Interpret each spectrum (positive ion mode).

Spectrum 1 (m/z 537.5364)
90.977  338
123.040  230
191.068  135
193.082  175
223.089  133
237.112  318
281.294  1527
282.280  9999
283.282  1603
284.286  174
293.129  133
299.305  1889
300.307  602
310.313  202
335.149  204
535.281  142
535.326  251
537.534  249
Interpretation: Best ion formula, uncertain: C34H69N2O2+. A better scan would help confirm this. tR 688 s.

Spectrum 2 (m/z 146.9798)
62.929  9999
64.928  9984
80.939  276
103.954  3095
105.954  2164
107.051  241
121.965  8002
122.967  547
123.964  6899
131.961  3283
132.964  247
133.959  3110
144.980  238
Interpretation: Reads as inorganic or metal-containing ion. Estimated probability 0.80. tR 684 s.

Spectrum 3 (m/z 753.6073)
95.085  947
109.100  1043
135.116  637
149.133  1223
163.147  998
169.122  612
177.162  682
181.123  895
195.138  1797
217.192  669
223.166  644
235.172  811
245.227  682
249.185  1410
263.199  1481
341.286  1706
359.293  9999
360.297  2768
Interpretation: Fragments with one fitting formula: 169.122 C10H17O2+, 135.116 C10H15+, 95.085 C7H11+. tR 421 s.

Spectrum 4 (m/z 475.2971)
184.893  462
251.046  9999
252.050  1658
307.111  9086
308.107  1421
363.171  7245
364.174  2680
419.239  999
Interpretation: Tentatively bis(2,4-ditert-butylphenyl) hydrogen phosphate, CC(C)(C)c1ccc(OP(=O)(O)Oc2ccc(C(C)(C)C)cc2C(C)(C)C)c(C(C)(C)C)c1 (C28H43O4P, [M+H]+). Class: Organic phosphoric acids and derivatives. A better scan would help confirm this. Estimated probability 0.64. tR 505 s.
Possible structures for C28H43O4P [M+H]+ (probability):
bis(2,4-ditert-butylphenyl) hydrogen phosphate, CC(C)(C)c1ccc(OP(=O)(O)Oc2ccc(C(C)(C)C)cc2C(C)(C)C)c(C(C)(C)C)c1, p=64%
none of these, p=36%
Peak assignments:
363.171 C20H28O4P+
251.046 C12H12O4P+

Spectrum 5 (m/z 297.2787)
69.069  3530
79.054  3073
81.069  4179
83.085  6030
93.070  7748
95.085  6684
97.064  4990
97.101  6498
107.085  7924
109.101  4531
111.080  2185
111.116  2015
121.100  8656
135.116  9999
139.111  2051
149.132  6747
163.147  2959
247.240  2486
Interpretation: C19H37O2+; most likely C19H36O2 as [M+H]+. No structure assigned. Class: Fatty Acyls. Estimated probability 0.83. tR 492 s.
Peak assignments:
247.240 C18H31+ loss of CH6O2
163.147 C12H19+
149.132 C11H17+
139.111 C9H15O+
135.116 C10H15+
121.100 C9H13+
111.116 C8H15+
111.080 C7H11O+
109.101 C8H13+
107.085 C8H11+
97.101 C7H13+
97.064 C6H9O+
95.085 C7H11+
93.070 C7H9+
83.085 C6H11+
81.069 C6H9+
79.054 C6H7+
69.069 C5H9+

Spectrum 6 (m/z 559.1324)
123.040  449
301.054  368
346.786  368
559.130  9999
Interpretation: C25H27N4O7S2+; most likely C25H26N4O7S2 as [M+H]+. No structure assigned. A better scan would help confirm this. Estimated probability 0.75. tR 510 s.
Possible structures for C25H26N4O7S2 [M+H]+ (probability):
COc1cccc(C=NNC(=O)C2CN(S(=O)(=O)c3ccccc3)CCN2S(=O)(=O)c2ccccc2)c1O, p=26%
COc1cc(C=NNC(=O)C2CN(S(=O)(=O)c3ccccc3)CCN2S(=O)(=O)c2ccccc2)ccc1O, p=7%
none of these, p=67%
Peak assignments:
559.130 precursor
123.040 C2H7N2O4+

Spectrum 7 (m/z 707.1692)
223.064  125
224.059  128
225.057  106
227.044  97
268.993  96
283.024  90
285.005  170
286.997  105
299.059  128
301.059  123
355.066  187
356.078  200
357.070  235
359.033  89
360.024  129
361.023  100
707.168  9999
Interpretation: Reads as siloxane background ion. A better scan would help confirm this. Estimated probability 0.93. tR 574 s.

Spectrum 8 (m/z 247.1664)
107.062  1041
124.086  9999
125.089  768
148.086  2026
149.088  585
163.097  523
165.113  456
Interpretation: Best ion formula, uncertain: C12H19N6+. Estimated probability 0.74. tR 678 s.
Peak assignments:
165.113 C8H13N4+ loss of C4H6N2
163.097 C8H11N4+ loss of C4H8N2
148.086 C8H10N3+ loss of C4H9N3
124.086 C6H10N3+

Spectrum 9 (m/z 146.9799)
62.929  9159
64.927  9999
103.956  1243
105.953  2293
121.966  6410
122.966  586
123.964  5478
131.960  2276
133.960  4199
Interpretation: Reads as inorganic or metal-containing ion. Estimated probability 0.80. tR 654 s.

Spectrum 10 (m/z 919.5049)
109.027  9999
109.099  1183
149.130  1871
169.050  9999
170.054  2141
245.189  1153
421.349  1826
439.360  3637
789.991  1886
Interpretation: The ion is C49H75O16+. A better scan would help confirm this. Estimated probability 0.94. tR 399 s.
Peak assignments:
245.189 C17H25O+
169.050 C8H9O4+
109.027 C6H5O2+

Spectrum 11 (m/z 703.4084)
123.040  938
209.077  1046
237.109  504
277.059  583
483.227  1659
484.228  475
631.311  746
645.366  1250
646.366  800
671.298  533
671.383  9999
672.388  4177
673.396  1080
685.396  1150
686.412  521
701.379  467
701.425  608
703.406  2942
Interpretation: Neutral losses: H2O to 685.396, CH2O to 673.396. tR 627 s.

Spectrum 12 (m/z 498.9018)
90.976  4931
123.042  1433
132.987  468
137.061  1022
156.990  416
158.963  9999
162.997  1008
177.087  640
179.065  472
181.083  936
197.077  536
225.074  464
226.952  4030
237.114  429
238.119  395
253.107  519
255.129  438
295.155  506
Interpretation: Likely salt cluster ion: C7H7O14Na8+. Estimated probability 0.64. tR 705 s.

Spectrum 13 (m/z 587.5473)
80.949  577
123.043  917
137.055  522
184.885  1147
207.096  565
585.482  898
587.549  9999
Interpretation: The ion is C36H72N2NaO2+. Another ion of the same compound would help confirm this. tR 604 s.

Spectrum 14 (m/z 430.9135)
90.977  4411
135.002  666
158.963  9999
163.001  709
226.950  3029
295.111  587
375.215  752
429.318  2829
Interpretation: Likely salt cluster ion: C6H6O12Na7+. Estimated probability 0.84. tR 689 s.

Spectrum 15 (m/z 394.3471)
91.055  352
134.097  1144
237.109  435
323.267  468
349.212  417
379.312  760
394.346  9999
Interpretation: The ion is C28H44N+. A better scan would help confirm this. tR 599 s.

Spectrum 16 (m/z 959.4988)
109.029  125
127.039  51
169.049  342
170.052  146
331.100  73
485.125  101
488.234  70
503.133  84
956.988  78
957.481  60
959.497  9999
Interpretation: C49H76NaO17+; most likely C49H76O17 as [M+Na]+. No structure assigned. Another ion of the same compound would help confirm this. Estimated probability 0.88. tR 398 s.
Peak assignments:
959.497 precursor
503.133 C28H23O9+
488.234 C34H32O3+•
485.125 C19H26NaO13+
331.100 C14H19O9+
169.049 C8H9O4+
127.039 C6H7O3+
109.029 C6H5O2+

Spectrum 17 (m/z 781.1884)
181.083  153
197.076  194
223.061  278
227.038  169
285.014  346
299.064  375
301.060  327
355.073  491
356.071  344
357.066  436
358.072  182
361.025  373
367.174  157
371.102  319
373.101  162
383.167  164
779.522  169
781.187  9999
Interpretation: Reads as siloxane background ion. Estimated probability 0.95. tR 602 s.

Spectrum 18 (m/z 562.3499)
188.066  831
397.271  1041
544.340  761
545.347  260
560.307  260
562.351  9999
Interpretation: Likely Phe-DCA, CC(CCC(=O)NC(Cc1ccccc1)C(=O)O)C1CCC2C3CCC4CC(O)CCC4(C)C3CC(O)C12C or a close isomer (C33H49NO5, [M+Na]+). Class: Steroids and steroid derivatives. Estimated probability 0.88. tR 382 s.
Possible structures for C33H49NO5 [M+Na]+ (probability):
Phe-DCA, CC(CCC(=O)NC(Cc1ccccc1)C(=O)O)C1CCC2C3CCC4CC(O)CCC4(C)C3CC(O)C12C, p=21%
CC(CCC(=O)NC(Cc1ccccc1)C(=O)O)C1CCC2C3C(O)CC4CCCCC4(C)C3CC(O)C12C (in silico), p=4%
Phenylalanine conjugated chenodeoxycholic acid, CC(CCC(=O)NC(Cc1ccccc1)C(=O)O)C1CCC2C3C(O)CC4CC(O)CCC4(C)C3CCC12C, p=4%
none of these, p=71%
Peak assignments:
562.351 precursor
545.347 C33H48NNaO4+•
544.340 C33H47NNaO4+ loss of H2O

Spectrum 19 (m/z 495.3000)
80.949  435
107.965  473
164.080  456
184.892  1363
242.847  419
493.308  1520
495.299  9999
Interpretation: Best ion formula, uncertain: C33H39N2O2+. A better scan would help confirm this. tR 557 s.

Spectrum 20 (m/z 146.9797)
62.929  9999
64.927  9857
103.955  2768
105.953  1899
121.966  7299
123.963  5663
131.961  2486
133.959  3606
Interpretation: Reads as inorganic or metal-containing ion. Estimated probability 0.80. tR 590 s.

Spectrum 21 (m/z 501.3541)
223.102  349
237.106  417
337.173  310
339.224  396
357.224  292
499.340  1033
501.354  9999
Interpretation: The ion is C29H50NaO5+. Another ion of the same compound would help confirm this. tR 434 s.

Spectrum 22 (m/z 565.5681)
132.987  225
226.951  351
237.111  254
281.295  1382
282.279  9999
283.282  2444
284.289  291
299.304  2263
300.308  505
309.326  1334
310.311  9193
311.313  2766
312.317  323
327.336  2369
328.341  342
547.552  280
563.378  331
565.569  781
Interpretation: Best ion formula, uncertain: C36H73N2O2+. This spectrum alone may not be enough to confirm it. Estimated probability 0.73. tR 592 s.
Possible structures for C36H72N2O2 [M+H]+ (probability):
N-[2-(hexadecanoylamino)ethyl]octadecanamide, CCCCCCCCCCCCCCCCCC(=O)NCCNC(=O)CCCCCCCCCCCCCCC, p=10%
CCCCCCCCCCCCCCCC(=O)NCCN(CC)C(=O)CCCCCCCCCCCCCCC (in silico), p=4%
none of these, p=86%
Peak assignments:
565.569 precursor
327.336 C20H43N2O+
309.326 C20H41N2+
299.304 C18H39N2O+
282.279 C18H36NO+
281.295 C18H37N2+

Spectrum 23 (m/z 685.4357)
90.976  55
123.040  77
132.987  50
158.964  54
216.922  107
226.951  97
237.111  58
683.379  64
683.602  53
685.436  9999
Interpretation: Best ion formula, uncertain: C42H63NaO4P+. A better scan would help confirm this. tR 677 s.

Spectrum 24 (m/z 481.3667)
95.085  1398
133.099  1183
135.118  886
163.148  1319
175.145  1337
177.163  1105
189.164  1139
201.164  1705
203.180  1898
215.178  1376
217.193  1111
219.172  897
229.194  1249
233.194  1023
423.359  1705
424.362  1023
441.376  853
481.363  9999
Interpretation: C30H50NaO3+; most likely C30H50O3 as [M+Na]+. No structure assigned. A better scan would help confirm this. Estimated probability 0.75. tR 440 s.
Peak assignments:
481.363 precursor
229.194 C17H25+
215.178 C16H23+
203.180 C15H23+
189.164 C14H21+
177.163 C13H21+
163.148 C12H19+
95.085 C7H11+

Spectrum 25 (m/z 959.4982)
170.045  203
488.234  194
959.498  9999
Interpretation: The ion is C49H76NaO17+. Another ion of the same compound would help confirm this. tR 400 s.

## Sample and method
Organism: Acinonyx jubatus
Instrument: maXis
Preparation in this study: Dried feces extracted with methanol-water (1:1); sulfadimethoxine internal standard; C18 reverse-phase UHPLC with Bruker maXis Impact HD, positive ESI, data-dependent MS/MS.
Sample metadata: health: healthy; material: feces; treatment: diet change to new meat diet; method: C18 positive ESI maXis; time: DAY 6
Study: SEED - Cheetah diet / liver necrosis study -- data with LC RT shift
